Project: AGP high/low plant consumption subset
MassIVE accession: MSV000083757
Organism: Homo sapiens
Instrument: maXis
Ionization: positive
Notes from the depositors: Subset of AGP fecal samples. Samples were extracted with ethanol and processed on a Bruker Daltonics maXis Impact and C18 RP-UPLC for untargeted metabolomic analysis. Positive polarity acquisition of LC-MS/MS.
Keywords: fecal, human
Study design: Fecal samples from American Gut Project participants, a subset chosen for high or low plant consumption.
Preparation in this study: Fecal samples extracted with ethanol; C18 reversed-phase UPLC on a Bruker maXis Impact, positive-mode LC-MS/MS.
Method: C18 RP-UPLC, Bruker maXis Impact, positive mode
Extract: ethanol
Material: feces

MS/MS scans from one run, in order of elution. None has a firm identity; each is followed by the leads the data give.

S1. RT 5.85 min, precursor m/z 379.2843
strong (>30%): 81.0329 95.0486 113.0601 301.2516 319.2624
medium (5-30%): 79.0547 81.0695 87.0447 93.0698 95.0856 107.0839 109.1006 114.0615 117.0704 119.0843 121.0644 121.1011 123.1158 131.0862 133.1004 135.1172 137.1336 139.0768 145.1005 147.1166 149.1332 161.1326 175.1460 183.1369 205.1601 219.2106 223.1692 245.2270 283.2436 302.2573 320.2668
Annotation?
[M+H]+ of C23H38O4; a weak lead is Persenone A, CCCCCC=CCC=CCCCCCC=CC(=O)CC(O)COC(C)=O or something close to it.
Candidates for C23H38O4 [M+H]+, with the chance of each: Persenone A, CCCCCC=CCC=CCCCCCC=CC(=O)CC(O)COC(C)=O 0.52; other 0.48
Peak formulas, by exact mass: 319.2624 C21H35O2+ loss of C2H4O2; 301.2516 C21H33O+ loss of C2H6O3; 223.1692 C14H23O2+ loss of C9H16O2; 219.2106 C16H27+ loss of C7H12O4; 183.1369 C11H19O2+ loss of C12H20O2; 161.1326 C12H17+; 147.1166 C11H15+; 145.1005 C11H13+; 135.1172 C10H15+; 133.1004 C10H13+; 131.0862 C10H11+; 123.1158 C9H15+; 121.1011 C9H13+; 121.0644 C8H9O+; 117.0704 C9H9+; 113.0601 C6H9O2+; 109.1006 C8H13+; 95.0856 C7H11+; 95.0486 C6H7O+; 93.0698 C7H9+; 87.0447 C4H7O2+; 81.0695 C6H9+; 81.0329 C5H5O+; 79.0547 C6H7+

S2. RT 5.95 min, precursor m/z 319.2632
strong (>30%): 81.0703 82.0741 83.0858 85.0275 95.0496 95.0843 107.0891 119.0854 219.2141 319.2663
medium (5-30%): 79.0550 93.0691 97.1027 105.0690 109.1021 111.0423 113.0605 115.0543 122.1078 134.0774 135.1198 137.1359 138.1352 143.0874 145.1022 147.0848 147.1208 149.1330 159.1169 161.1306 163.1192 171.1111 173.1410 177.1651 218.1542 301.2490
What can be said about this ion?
Composition C21H35O2+; not identified further. A better scan would help confirm this.

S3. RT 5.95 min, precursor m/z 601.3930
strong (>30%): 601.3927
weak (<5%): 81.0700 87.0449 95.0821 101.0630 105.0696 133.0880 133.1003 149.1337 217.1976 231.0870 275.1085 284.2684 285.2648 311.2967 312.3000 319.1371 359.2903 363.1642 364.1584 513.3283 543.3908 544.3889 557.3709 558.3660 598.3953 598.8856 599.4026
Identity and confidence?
Composition C30H58NaO10+; not identified further. A better scan would help confirm this.

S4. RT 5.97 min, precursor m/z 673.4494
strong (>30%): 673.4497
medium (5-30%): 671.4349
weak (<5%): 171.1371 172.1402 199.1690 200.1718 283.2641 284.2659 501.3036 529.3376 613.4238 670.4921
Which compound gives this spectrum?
Likely formula C34H66O11 ([M+Na]+, ion C34H66NaO11+).

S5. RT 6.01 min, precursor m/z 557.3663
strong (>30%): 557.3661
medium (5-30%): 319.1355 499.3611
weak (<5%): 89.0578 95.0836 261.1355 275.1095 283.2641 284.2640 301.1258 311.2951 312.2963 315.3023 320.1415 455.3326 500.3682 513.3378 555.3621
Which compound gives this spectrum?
[M+Na]+ of C28H54O9; probably CCCCCCCCCCCCCCCC(=O)OCCOCCOCCOCCOCCOCC(=O)O or a near isomer.
Candidates for C28H54O9 [M+Na]+, with the chance of each: CCCCCCCCCCCCCCCC(=O)OCCOCCOCCOCCOCCOCC(=O)O 0.73; other 0.27
Peak formulas, by exact mass: 513.3378 C26H50NaO8+ loss of C2H4O; 455.3326 C24H48NaO6+ loss of C4H6O3; 319.1355 C12H24NaO8+; 311.2951 C20H39O2+; 301.1258 C12H22NaO7+; 275.1095 C10H20NaO7+

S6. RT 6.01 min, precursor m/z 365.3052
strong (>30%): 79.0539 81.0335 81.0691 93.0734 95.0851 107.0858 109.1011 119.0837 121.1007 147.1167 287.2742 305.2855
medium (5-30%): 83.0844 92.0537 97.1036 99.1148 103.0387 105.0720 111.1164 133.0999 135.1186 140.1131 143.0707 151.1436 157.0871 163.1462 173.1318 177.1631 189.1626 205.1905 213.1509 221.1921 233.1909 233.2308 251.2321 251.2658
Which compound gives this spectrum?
Composition C23H41O3+; not identified further. A better scan would help confirm this.
Peak formulas, by exact mass: 189.1626 C14H21+ loss of C9H20O3; 177.1631 C13H21+ loss of C10H20O3; 173.1318 C13H17+ loss of C10H24O3; 147.1167 C11H15+; 143.0707 C7H11O3+; 121.1007 C9H13+; 111.1164 C8H15+; 109.1011 C8H13+; 107.0858 C8H11+; 103.0387 C4H7O3+; 95.0851 C7H11+; 83.0844 C6H11+; 81.0691 C6H9+; 81.0335 C5H5O+; 79.0539 C6H7+

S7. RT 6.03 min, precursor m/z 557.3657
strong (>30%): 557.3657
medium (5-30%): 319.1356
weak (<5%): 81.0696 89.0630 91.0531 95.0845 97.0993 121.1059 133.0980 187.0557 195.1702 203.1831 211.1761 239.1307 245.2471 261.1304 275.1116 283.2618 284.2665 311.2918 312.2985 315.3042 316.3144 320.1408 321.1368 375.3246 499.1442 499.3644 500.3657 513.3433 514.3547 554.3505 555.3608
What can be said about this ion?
Tentative composition C28H54NaO9+.
Peak formulas, by exact mass: 375.3246 C25H43O2+ loss of C3H11NaO7; 319.1356 C12H24NaO8+; 283.2618 C18H35O2+; 275.1116 C12H19O7+; 261.1304 C10H22NaO6+; 245.2471 C15H33O2+; 95.0845 C7H11+; 91.0531 C7H7+; 81.0696 C6H9+

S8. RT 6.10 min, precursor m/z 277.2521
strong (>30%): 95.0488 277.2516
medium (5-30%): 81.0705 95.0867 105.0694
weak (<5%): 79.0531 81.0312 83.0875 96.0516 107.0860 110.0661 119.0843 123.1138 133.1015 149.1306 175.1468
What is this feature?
Likely formula C19H32O ([M+H]+, ion C19H33O+). A better scan would help confirm this.
Candidates for C19H32O [M+H]+, with the chance of each: 3-tridecylphenol, CCCCCCCCCCCCCc1cccc(O)c1 0.34; 2-[(E)-pentadec-1-enyl]furan, CCCCCCCCCCCCCC=Cc1ccco1 0.09; other 0.57
Peak formulas, by exact mass: 277.2516 C19H33O+ (precursor); 175.1468 C13H19+ loss of C6H14O; 133.1015 C10H13+ loss of C9H20O; 105.0694 C8H9+ loss of C11H24O; 95.0488 C6H7O+ loss of C13H26; 81.0705 C6H9+ loss of C13H24O; 79.0531 C6H7+ loss of C13H26O
